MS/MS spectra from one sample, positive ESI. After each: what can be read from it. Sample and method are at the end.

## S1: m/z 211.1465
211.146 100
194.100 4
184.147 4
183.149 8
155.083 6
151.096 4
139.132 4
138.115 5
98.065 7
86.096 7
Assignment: Tentatively Cyclo(proline-leucine), CC(C)CC1NC(=O)C2CCCN2C1=O or a related isomer (C11H18N2O2, [M+H]+). Class: Carboxylic acids and derivatives. This scan alone may not settle the call. It comes off at 450 s.
Peaks:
m/z 211.146 C11H19N2O2+ precursor
m/z 183.149 C10H19N2O+ (loss of CO)
m/z 155.083 C7H11N2O2+ (loss of C4H8)
m/z 86.096 C5H12N+ (loss of C6H7NO2)
Possible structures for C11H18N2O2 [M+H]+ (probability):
Cyclo(proline-leucine), CC(C)CC1NC(=O)C2CCCN2C1=O 27%
CCCCC1NC(=O)C2CCCN2C1=O 5%
something else 68%

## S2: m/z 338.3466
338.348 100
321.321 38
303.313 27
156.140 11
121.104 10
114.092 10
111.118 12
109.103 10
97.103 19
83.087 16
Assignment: Precursor loses NH3 to 321.321. By mass alone: 114.092 C6H12NO+, 111.118 C8H15+, 97.103 C7H13+, 83.087 C6H11+. It comes off at 471 s.

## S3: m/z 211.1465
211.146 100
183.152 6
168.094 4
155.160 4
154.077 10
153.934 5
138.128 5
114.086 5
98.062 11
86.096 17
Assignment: Precursor loses CO to 183.152. It comes off at 323 s.

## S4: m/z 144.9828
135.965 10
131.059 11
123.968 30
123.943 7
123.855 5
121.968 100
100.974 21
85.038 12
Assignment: Ion formula probably C5H2N2NaS+. Much of the strong signal is not assigned to this ion. It comes off at 458 s.

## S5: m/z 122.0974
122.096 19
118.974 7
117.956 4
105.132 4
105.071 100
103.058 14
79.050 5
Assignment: The ion is C8H12N+. This scan alone may not settle the call. It comes off at 369 s.
Peaks:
m/z 122.096 C8H12N+ precursor
m/z 105.071 C8H9+ (loss of NH3)

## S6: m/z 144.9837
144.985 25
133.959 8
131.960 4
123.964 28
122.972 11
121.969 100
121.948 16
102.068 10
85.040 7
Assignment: Ion formula probably C5H2N2NaS+. This scan alone may not settle the call. Much of the strong signal is not assigned to this ion. It comes off at 479 s.

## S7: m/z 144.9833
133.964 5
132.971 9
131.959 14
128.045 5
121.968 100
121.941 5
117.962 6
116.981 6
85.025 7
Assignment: Ion formula probably C5H2N2NaS+. This scan alone may not settle the call. Much of the strong signal is not assigned to this ion. It comes off at 511 s.

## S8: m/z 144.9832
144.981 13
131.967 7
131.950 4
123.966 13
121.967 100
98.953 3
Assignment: Likely inorganic or metal-containing ion. This scan alone may not settle the call. It comes off at 577 s.

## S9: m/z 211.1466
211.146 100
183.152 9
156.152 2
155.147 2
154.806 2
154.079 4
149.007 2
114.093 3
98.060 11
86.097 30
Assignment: Tentatively Cyclo(proline-leucine), CC(C)CC1NC(=O)C2CCCN2C1=O or a related isomer (C11H18N2O2, [M+H]+). Class: Carboxylic acids and derivatives. This scan alone may not settle the call. It comes off at 417 s.
Peaks:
m/z 211.146 C11H19N2O2+ precursor
m/z 98.060 C5H8NO+ (loss of C6H11NO)
m/z 86.097 C5H12N+ (loss of C6H7NO2)
Possible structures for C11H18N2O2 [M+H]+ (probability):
Cyclo(proline-leucine), CC(C)CC1NC(=O)C2CCCN2C1=O 31%
CCCCC1NC(=O)C2CCCN2C1=O 5%
something else 64%

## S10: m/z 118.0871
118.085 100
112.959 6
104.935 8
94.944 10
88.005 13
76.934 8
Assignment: Ion formula probably C5H12NO2+. It comes off at 503 s.

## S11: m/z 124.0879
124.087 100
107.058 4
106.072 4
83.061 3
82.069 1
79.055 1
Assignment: The ion is C6H10N3+. This scan alone may not settle the call. It comes off at 528 s.

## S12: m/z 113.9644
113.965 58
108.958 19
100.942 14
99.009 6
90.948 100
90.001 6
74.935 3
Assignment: Likely inorganic or metal-containing ion. It comes off at 604 s.

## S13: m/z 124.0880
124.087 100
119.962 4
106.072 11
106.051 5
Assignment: The ion is C6H10N3+. This scan alone may not settle the call. It comes off at 421 s.

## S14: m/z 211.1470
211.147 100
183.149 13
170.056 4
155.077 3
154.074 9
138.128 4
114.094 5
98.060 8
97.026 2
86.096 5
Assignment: No annotation. It comes off at 416 s.

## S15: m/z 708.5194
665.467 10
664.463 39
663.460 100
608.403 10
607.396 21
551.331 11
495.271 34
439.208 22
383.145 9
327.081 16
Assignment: Precursor loses C2H7N to 663.460. Ranked ion formulas (unconfirmed): C37H75NO9P+ (96% of fragment height); C44H70NO6+ (92% of fragment height). It comes off at 592 s.

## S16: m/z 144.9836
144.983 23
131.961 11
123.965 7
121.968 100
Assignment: Likely inorganic or metal-containing ion. This scan alone may not settle the call. It comes off at 576 s.

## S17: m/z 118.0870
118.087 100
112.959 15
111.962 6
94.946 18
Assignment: Ion formula probably C5H12NO2+. It comes off at 517 s.

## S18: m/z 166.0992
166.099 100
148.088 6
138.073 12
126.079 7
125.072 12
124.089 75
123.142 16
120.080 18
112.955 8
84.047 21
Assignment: Precursor loses C2H2O to 124.089. By mass alone: 125.072 C6H9N2O+. Ranked ion formulas (unconfirmed): C8H12N3O+ (49% of fragment height). It comes off at 523 s.

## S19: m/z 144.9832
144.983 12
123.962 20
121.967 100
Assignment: Likely inorganic or metal-containing ion. This scan alone may not settle the call. It comes off at 544 s.

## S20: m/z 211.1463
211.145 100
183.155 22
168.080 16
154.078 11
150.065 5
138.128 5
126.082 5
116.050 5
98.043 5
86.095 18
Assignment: The ion is C11H19N2O2+. This scan alone may not settle the call. It comes off at 513 s.

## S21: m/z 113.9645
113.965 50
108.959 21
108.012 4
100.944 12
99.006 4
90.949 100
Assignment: Likely iron adduct ion: FeC2H4NO+. It comes off at 605 s.

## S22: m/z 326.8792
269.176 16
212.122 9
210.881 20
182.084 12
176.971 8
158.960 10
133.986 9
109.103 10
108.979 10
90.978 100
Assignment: Likely salt cluster ion: C2H6O6Cl2Na4K+. This scan alone may not settle the call. It comes off at 594 s.

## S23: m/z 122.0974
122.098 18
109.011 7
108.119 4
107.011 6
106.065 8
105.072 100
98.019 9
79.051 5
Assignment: Ion formula probably C8H12N+. It comes off at 368 s.

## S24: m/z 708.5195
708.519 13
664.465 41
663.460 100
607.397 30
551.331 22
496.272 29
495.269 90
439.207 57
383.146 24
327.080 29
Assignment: Precursor loses C2H7N to 663.460. Ranked ion formulas (unconfirmed): C44H70NO6+ (100% of fragment height). It comes off at 590 s.

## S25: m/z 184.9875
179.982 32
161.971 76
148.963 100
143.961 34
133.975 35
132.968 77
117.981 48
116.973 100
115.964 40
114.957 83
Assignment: Likely inorganic or metal-containing ion. It comes off at 601 s.

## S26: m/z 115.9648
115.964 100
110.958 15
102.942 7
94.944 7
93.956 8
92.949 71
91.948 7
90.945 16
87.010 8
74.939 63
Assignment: Likely inorganic or metal-containing ion. It comes off at 603 s.

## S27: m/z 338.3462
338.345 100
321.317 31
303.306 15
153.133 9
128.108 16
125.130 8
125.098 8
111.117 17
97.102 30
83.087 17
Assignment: Precursor loses NH3 to 321.317, H2O + NH3 to 303.306. By mass alone: 128.108 C7H14NO+, 111.117 C8H15+, 97.102 C7H13+, 83.087 C6H11+. It comes off at 472 s.

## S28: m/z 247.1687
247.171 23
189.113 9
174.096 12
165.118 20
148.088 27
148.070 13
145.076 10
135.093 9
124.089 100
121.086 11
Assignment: Ion formula probably C12H19N6+. This scan alone may not settle the call. Much of the strong signal is not assigned to this ion. It comes off at 594 s.

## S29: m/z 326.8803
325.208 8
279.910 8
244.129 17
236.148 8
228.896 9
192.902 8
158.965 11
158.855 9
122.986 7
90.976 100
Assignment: Likely inorganic or metal-containing ion. This scan alone may not settle the call. It comes off at 597 s.

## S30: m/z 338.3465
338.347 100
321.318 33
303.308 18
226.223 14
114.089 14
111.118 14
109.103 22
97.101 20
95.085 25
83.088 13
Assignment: Precursor loses NH3 to 321.318, H2O + NH3 to 303.308. By mass alone: 111.118 C8H15+, 97.101 C7H13+. It comes off at 470 s.

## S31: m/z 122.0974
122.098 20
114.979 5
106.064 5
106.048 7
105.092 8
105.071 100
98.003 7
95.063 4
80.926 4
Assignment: Ion formula probably C8H12N+. It comes off at 387 s.
Peaks:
m/z 122.098 C8H12N+ precursor
m/z 106.064 C7H8N+ (loss of CH4)
m/z 105.071 C8H9+ (loss of NH3)

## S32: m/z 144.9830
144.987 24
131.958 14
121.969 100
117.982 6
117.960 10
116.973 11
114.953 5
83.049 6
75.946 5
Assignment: Ion formula probably C5H2N2NaS+. This scan alone may not settle the call. Much of the strong signal is not assigned to this ion. It comes off at 475 s.

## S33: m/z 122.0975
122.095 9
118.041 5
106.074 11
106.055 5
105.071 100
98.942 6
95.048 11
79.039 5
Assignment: The ion is C8H12N+. This scan alone may not settle the call. It comes off at 345 s.
Peaks:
m/z 122.095 C8H12N+ precursor
m/z 105.071 C8H9+ (loss of NH3)

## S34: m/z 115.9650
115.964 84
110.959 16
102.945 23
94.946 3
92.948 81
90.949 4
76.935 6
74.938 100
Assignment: Likely inorganic or metal-containing ion. It comes off at 601 s.

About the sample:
Acquired on: maXis 4G
Run type: blank
Study: AMG Bloom Attack
Keywords: bacteria, cultures, bloom
